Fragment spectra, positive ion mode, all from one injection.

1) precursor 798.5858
373.2729:100%(C24H37O3+) 355.2622:69%(C24H35O2+) 309.2569:43%(C23H33+) 391.2832:32%(C24H39O4+) 337.2517:15%(C24H33O+) 184.0730:13%(C9H12O4+•) 374.2762:3%
Identity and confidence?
[2M+NH4]+ of C24H38O4; best candidate, uncertain: 12-Ketolithocholic acid, CC(CCC(=O)O)C1CCC2C3CCC4CC(O)CCC4(C)C3CC(=O)C12C. Likely class: Steroids and steroid derivatives. This ion alone may not settle the call. Confidence 0.60. tR 13.6 min.

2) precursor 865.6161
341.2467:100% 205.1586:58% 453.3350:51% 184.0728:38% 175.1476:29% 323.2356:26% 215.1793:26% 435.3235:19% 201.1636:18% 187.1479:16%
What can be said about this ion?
No confident formula. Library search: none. tR 13.5 min.

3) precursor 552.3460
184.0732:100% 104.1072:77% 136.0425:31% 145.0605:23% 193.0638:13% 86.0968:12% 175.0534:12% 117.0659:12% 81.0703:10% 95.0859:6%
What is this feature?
Fragments with one fitting formula: 145.0605 C5H9N2O3+, 117.0659 C4H9N2O2+, 104.1072 C5H14NO+, 95.0859 C7H11+, 86.0968 C5H12N+, 81.0703 C6H9+. Often a marker: 104.1072 (choline); isomers are possible. No confident formula. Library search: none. tR 13.4 min.

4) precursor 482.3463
411.2885:100%(C27H39O3+ (H9NO3 lost)) 341.3041:98%(C21H41O3+) 104.1072:74% 429.2992:30%(C27H41O4+ (2 H2O + NH3 lost)) 126.0219:26% 253.1946:19%(C19H25+) 62.0607:17% 257.2255:15%(C19H29+) 184.0733:15%(C9H12O4+•) 95.0858:13%(C7H11+)
What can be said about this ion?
Tentative composition C27H48NO6+. The call may need more than this one scan. Confidence 0.62. tR 13.5 min.

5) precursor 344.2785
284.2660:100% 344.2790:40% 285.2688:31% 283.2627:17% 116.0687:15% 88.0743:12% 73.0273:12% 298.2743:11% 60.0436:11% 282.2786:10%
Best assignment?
Tentative composition C19H38NO4+. tR 13.7 min.

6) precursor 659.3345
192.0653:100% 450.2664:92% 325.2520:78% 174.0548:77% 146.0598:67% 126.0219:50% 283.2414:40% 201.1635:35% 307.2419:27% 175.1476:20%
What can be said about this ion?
No confident formula. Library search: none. tR 13.5 min.

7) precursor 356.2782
356.2786:100%(C20H38NO4+ precursor) 60.0451:30%(C2H6NO+) 314.2683:21%(C18H36NO3+ (C2H2O lost)) 95.0858:18%(C7H11+) 81.0703:15%(C6H9+) 109.1013:12%(C8H13+) 296.2576:9%(C18H34NO2+ (C2H4O2 lost)) 279.2319:7%(C18H31O2+ (C2H7NO2 lost)) 261.2210:7%(C18H29O+ (C2H9NO3 lost)) 121.1012:6%(C9H13+)
Identity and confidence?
C20H38NO4+; most likely C20H37NO4 as [M+H]+. No structure assigned. Confidence 0.76. tR 13.3 min.

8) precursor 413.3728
84.0811:100%(C5H10N+) 129.1021:81%(C6H13N2O+) 395.2930:56% 373.2728:50% 130.0861:48%(C6H12NO2+) 147.1125:44%(C6H15N2O2+) 81.0703:32%(C6H9+) 157.1008:27%(C12H13+) 159.1165:25%(C12H15+) 252.1867:25%
Annotation?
Likely Lys-C18:0, CCCCCCCCCCCCCCCCCC(=O)NC(CCCCN)C(=O)O or a close isomer (C24H48N2O3, [M+H]+). Likely class: Carboxylic acids and derivatives. Confidence 0.79. tR 13.5 min.
Structure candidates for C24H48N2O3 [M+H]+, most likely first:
- Lys-C18:0, CCCCCCCCCCCCCCCCCC(=O)NC(CCCCN)C(=O)O: 79%
- 2-amino-6-(octadecanoylamino)hexanoic acid, CCCCCCCCCCCCCCCCCC(=O)NCCCCC(N)C(=O)O: 5%
- none of these: 16%

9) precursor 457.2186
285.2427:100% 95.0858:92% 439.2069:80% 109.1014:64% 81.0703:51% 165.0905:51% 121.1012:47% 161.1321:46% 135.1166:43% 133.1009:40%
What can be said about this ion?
Fragments with one fitting formula: 161.1321 C12H17+, 135.1166 C10H15+, 133.1009 C10H13+, 121.1012 C9H13+, 109.1014 C8H13+, 95.0858 C7H11+, 81.0703 C6H9+. No confident formula. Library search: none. tR 13.4 min.

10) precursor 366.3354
307.2625:100%(C20H35O2+ (C3H9N lost)) 366.3356:26%(C23H44NO2+ precursor) 95.0858:18%(C7H11+) 81.0703:17%(C6H9+) 109.1013:10%(C8H13+) 67.0548:10%(C5H7+) 69.0704:7%(C5H9+) 83.0859:6%(C6H11+) 123.1167:5%(C9H15+) 308.2656:3%
Annotation?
Tentatively the lipid FA 18:2 ester of choline (C23H44NO2, [M]+). Confidence 0.65. tR 13.5 min.

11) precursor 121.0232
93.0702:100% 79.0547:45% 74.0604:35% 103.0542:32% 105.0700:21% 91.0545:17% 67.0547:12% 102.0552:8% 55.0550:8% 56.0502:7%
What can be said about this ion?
No confident formula. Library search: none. tR 13.4 min.

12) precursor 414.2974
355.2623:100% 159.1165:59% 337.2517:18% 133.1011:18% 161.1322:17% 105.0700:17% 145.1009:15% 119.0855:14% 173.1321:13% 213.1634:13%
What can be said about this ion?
Fragments with one fitting formula: 173.1321 C13H17+, 161.1322 C12H17+, 159.1165 C12H15+, 145.1009 C11H13+, 133.1011 C10H13+, 119.0855 C9H11+, 105.0700 C8H9+. No confident formula. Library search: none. tR 13.3 min.

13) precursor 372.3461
60.0451:100%(C2H6NO+) 88.0760:67%(C4H10NO+) 310.3097:51%(C20H40NO+ (C2H6O2 lost)) 328.3201:41%(C20H42NO2+ (C2H4O lost)) 372.3466:9%(C22H46NO3+ precursor) 298.3094:7%(C19H40NO+ (C3H6O2 lost)) 292.2994:5%(C20H38N+ (C2H8O3 lost)) 95.0858:5%(C7H11+) 280.2990:5%(C19H38N+ (C3H8O3 lost)) 354.3353:4%(C22H44NO2+ (H2O lost))
Annotation?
Tentative composition C22H46NO3+. Confidence 0.75. tR 13.7 min.

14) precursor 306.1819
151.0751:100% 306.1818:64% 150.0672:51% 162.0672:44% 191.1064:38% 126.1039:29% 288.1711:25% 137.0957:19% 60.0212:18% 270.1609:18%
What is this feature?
Mass differences fit H2O to 288.1711, 2 H2O to 270.1609. Fragments with one fitting formula: 137.0957 C9H13O+. Formula candidates: C14H29NO4P+ 0.13. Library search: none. tR 13.3 min.

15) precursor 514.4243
514.4253:100%(C33H56NO3+ precursor) 84.0812:17%(C5H10N+) 129.1022:1% 95.0858:1%(C7H11+) 109.1013:1%(C8H13+) 86.0968:1%(C5H12N+) 367.1301:1% 210.1489:1%(C12H20NO2+) 496.3137:1% 71.0861:1%(C5H11+)
What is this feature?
Tentative composition C33H56NO3+. Confidence 0.53. tR 13.4 min.
Structure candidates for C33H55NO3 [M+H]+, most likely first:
- CC(C)CCCC(C)C1CCC2C3CC=C4CC(OC(=O)N5CCC(O)CC5)CCC4(C)C3CCC12C: 21%
- CC(CCCC(C)(C)O)C1CCC2C3CC=C4CC(OC(=O)C5CCCCN5)CCC4(C)C3CCC12C: 10%
- CC(C)CCCC(C)C1CCC2C3CC4OC45CC(OC(=O)C4CCCCN4)CCC5(C)C3CCC12C: 6%
- none of these: 63%

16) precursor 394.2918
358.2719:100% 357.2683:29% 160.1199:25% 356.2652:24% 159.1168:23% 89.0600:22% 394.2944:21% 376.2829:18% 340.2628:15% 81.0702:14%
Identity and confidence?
Mass differences fit H2O to 376.2829, 2 H2O to 358.2719. Fragments with one fitting formula: 159.1168 C12H15+, 89.0600 C4H9O2+, 81.0702 C6H9+. Often a marker: 89.0600 (polyethylene glycol unit); isomers are possible. No confident formula. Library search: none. tR 13.2 min.

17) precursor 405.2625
369.2796:100% 213.1634:29%(C16H21+) 95.0859:23%(C7H11+) 369.2403:20% 159.1166:20%(C12H15+) 81.0704:17%(C6H9+) 145.1011:17%(C11H13+) 161.1321:16%(C12H17+) 147.1166:16%(C11H15+) 351.2314:15%(C24H31O2+ (3 H2O lost))
What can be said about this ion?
Composition C24H37O5+; not identified further. Confidence 0.96. tR 13.4 min.

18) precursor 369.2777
369.2783:100%(C25H37O2+ precursor) 310.3096:20% 213.1633:17%(C16H21+) 145.1010:14%(C11H13+) 147.1166:13%(C11H15+) 159.1165:13%(C12H15+) 95.0858:12%(C7H11+) 107.0857:11%(C8H11+) 227.1789:11%(C17H23+) 241.1945:10%(C18H25+)
What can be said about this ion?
Composition C25H37O2+; not identified further. Confidence 0.99. tR 13.4 min.

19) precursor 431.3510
167.0699:100%(C9H11O3+) 119.0855:36%(C9H11+) 151.0750:31%(C9H11O2+) 355.2622:27% 71.0861:26%(C5H11+) 57.0706:25%(C4H9+) 95.0857:24%(C7H11+) 81.0702:20%(C6H9+) 109.1012:18%(C8H13+) 414.3484:18%(C28H46O2+•)
What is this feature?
Tentative composition C28H47O3+. Confidence 0.57. tR 13.7 min.
Structure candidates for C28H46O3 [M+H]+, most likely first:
- CC(=CCC1=C(O)C(C)=C(C)C(=O)C1=O)CCCC(C)CCCC(C)CCCC(C)C: 14%
- CC1=C(C)C2=C(CCC(C)(CCCC(C)CCCC(C)CCCC(C)C)O2)C(=O)C1=O: 13%
- none of these: 73%

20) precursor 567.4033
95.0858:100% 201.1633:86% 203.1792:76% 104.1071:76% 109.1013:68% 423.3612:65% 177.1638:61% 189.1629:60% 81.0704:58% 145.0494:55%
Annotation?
Fragments with one fitting formula: 145.0494 C6H9O4+, 109.1013 C8H13+, 104.1071 C5H14NO+, 95.0858 C7H11+. Often a marker: 104.1071 (choline); isomers are possible. No confident formula. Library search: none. tR 13.2 min.

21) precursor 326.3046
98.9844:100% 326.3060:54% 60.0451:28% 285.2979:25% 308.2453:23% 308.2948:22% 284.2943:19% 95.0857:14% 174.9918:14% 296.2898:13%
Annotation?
Composition C20H40NO2+; not identified further. tR 13.4 min.

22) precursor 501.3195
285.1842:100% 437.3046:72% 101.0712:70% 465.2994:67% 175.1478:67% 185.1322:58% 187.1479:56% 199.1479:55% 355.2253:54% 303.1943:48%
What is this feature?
Mass differences fit 2 H2O to 465.2994, CH2O2 + H2O to 437.3046. Fragments with one fitting formula: 101.0712 C4H9N2O+. No confident formula. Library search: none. tR 13.5 min.

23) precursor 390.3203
309.2570:100% 132.0654:98%(C5H10NO3+) 355.2621:64% 86.0604:34%(C4H8NO+) 145.1008:30%(C11H13+) 337.2515:22% 326.3054:17%(C20H40NO2+ (CH2O2 + H2O lost)) 149.1322:15%(C11H17+) 390.3152:15% 102.0553:13%(C4H8NO2+)
What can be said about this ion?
C21H44NO5+; most likely C21H43NO5 as [M+H]+. No structure assigned. Confidence 0.73. tR 13.6 min.

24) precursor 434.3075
75.0268:100%(C3H7S+) 92.0531:70%(C3H10NS+) 416.2971:55%(C26H42NOS+ (H2O lost)) 325.2520:37%(C23H33O+) 283.2413:28%(C21H31+) 307.2412:22%(C23H31+) 201.1636:15%(C15H21+) 175.1478:10%(C13H19+) 161.1322:10%(C12H17+) 121.1011:9%(C9H13+)
Identity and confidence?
Tentative composition C26H44NO2S+. Confidence 0.53. tR 13.6 min.

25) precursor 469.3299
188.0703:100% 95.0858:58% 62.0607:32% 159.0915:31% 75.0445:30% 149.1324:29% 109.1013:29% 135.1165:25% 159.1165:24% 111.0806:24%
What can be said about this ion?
Fragments with one fitting formula: 159.1165 C12H15+, 159.0915 C10H11N2+, 149.1324 C11H17+, 135.1165 C10H15+, 111.0806 C7H11O+, 109.1013 C8H13+, 95.0858 C7H11+. Often a marker: 159.0915 (tryptophan immonium); isomers are possible. No confident formula. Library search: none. tR 13.7 min.

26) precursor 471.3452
95.0858:100%(C7H11+) 101.0711:70% 111.0805:62%(C7H11O+) 109.1013:59%(C8H13+) 135.1166:57%(C10H15+) 189.1636:57%(C14H21+) 187.0710:56% 149.1321:51%(C11H17+) 186.0872:47% 177.1634:47%(C13H21+)
What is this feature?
C30H47O4+; most likely C30H46O4 as [M+H]+. No structure assigned. Likely class: Prenol lipids. Confidence 0.75. tR 13.6 min.

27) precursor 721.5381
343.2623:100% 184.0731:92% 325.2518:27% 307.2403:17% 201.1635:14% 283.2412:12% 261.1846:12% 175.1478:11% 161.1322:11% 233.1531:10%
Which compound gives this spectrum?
Formula candidates: C46H73O6+ 0.72; C39H78O9P+ 0.11; C38H77N2O8S+ 0.09. Top candidate: [M+H]+ of C46H72O6. If C46H73O6+: peaks explained: 343.2623 C23H35O2+, 325.2518 C23H33O+, 283.2412 C21H31+, 261.1846 C17H25O2+, 233.1531 C15H21O2+, 201.1635 C15H21+, 175.1478 C13H19+, 161.1322 C12H17+. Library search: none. tR 13.3 min.

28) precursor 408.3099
309.2570:100%(C23H33+ (CH9NO4 lost)) 355.2623:76%(C24H35O2+ (2 H2O + NH3 lost)) 81.0703:56%(C6H9+) 136.0425:35% 373.2734:33%(C24H37O3+ (H2O + NH3 lost)) 95.0858:31%(C7H11+) 337.2519:30%(C24H33O+ (H9NO3 lost)) 109.1014:25%(C8H13+) 121.1012:25%(C9H13+) 149.1322:24%(C11H17+)
What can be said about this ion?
[M+NH4]+ of C24H38O4; best candidate, uncertain: 12-Ketolithocholic acid, CC(CCC(=O)O)C1CCC2C3CCC4CC(O)CCC4(C)C3CC(=O)C12C. Likely class: Steroids and steroid derivatives. Confidence 0.60. tR 13.6 min.
Structure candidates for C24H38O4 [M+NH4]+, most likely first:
- 12-Ketolithocholic acid, CC(CCC(=O)O)C1CCC2C3CCC4CC(O)CCC4(C)C3CC(=O)C12C: 60%
- 3a,7k-chenodeoxy-cholic-acid, CC(CCC(=O)O)C1CCC2C3C(=O)CC4CC(O)CCC4(C)C3CCC12C: 7%
- 3beta-Hydroxy-11-oxo-5beta-cholan-24-oic Acid, CC(CCC(=O)O)C1CCC2C3CCC4CC(O)CCC4(C)C3C(=O)CC12C: 4%
- CC(CCC(=O)O)C1CCC2C3CC(=O)C4CC(O)CCC4(C)C3CCC12C: 3%
- none of these: 26%

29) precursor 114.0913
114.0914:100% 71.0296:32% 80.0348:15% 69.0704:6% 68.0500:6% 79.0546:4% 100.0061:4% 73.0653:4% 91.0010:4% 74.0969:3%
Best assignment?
C6H12NO+; most likely C6H11NO as [M+H]+. No structure assigned. tR 13.4 min.

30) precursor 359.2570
341.2465:100%(C23H33O2+ (H2O lost)) 74.0605:89% 323.2360:39%(C23H31O+ (2 H2O lost)) 95.0859:20%(C7H11+) 81.0703:20%(C6H9+) 293.2098:18% 281.2259:17%(C21H29+ (C2H6O3 lost)) 254.2027:17%(C19H26+•) 107.0856:16%(C8H11+) 109.1013:15%(C8H13+)
Identity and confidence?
C23H35O3+; most likely C23H38O5 as [M+H-2H2O]+. No structure assigned. Likely class: Steroids and steroid derivatives. Confidence 0.82. tR 13.6 min.
Structure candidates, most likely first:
- Noravicholic acid, CC(CC(=O)O)C1C(O)CC2C3C(O)CC4CC(O)CCC4(C)C3CCC21C as [M+H-2H2O]+: 45%
- Norhyocholic acid, CC(CC(=O)O)C1CCC2C3C(O)C(O)C4CC(O)CCC4(C)C3CCC12C as [M+H-2H2O]+: 8%
- CC(CC(=O)O)C1CCC2C3CC(O)C4CC(=O)CCC4(C)C3CCC12C as [M+H-H2O]+: 7%
- Norcholic acid, CC(CC(=O)O)C1CCC2C3C(O)CC4CC(O)CCC4(C)C3CC(O)C12C as [M+H-2H2O]+: 5%
- none of these: 35%

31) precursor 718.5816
538.5186:100%(C34H68NO3+) 284.2943:37%(C18H38NO+) 520.5082:30%(C34H66NO2+) 266.2838:20%(C18H36N+) 60.0451:17%(C2H6NO+) 184.0731:15%(C9H12O4+•) 254.2475:11%(C16H32NO+) 302.3044:6%(C18H40NO2+) 326.3052:6%(C20H40NO2+) 81.0703:5%(C6H9+)
What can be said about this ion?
Tentatively the lipid HexCer 34:0;O3 (C40H79NO9, [M+H]+). Confidence 0.58. tR 13.4 min.

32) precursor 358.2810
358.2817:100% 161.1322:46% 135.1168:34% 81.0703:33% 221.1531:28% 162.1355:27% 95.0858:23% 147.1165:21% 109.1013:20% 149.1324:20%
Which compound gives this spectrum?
Fragments with one fitting formula: 161.1322 C12H17+, 149.1324 C11H17+, 147.1165 C11H15+, 135.1168 C10H15+, 109.1013 C8H13+, 95.0858 C7H11+, 81.0703 C6H9+. No confident formula. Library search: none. tR 13.3 min.

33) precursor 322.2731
62.0607:100%(C2H8NO+) 123.0440:24%(C7H7O2+) 95.0858:12%(C7H11+) 81.0702:11%(C6H9+) 305.2077:8% 121.1010:7%(C9H13+) 109.1010:6%(C8H13+) 261.2212:6%(C18H29O+ (C2H7NO lost)) 107.0856:5%(C8H11+) 93.0701:5%(C7H9+)
What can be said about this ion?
Tentatively the lipid NAE 18:3 (C20H35NO2, [M+H]+). Confidence 0.95. tR 13.6 min.

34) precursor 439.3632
439.3635:100%(C24H47N4O3+ precursor) 158.0921:33%(C6H12N3O2+) 175.1187:22%(C6H15N4O2+) 422.3364:18%(C24H44N3O3+ (NH3 lost)) 380.3151:15%(C23H42NO3+ (CH5N3 lost)) 116.0707:13%(C5H10NO2+) 70.0657:10%(C4H8N+) 112.0870:9%(C5H10N3+) 115.0866:8%(C5H11N2O+) 379.3311:4%(C23H43N2O2+ (CH4N2O lost))
Which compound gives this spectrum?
Tentatively the lipid FA 18:1 amide of arginine (C24H46N4O3, [M+H]+). Confidence 0.53. tR 13.3 min.

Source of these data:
Organism: Mus musculus
Treatment: high-fat diet
Project: The effect of Hyperoside in High-fat Fed mus on Metabolism
